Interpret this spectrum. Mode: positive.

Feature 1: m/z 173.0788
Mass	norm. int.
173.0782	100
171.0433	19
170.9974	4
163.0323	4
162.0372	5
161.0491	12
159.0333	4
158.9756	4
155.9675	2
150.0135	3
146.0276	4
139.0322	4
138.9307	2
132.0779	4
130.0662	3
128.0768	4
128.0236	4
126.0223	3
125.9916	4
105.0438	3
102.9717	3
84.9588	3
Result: Ion formula probably C6H14NaO4+. This ion alone may not settle the call. Retention 39 s.

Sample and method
Source: Citrus sinensis
Instrument: maXis 4G
Study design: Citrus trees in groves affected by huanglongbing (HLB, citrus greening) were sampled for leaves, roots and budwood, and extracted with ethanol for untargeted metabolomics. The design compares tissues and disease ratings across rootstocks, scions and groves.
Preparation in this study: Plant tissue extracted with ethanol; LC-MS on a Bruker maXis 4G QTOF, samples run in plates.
Strain: Temple
Genotype: rootstock: Cleopatra Mandarin
Material: Budwood
Hlb disease rating: 4
Study: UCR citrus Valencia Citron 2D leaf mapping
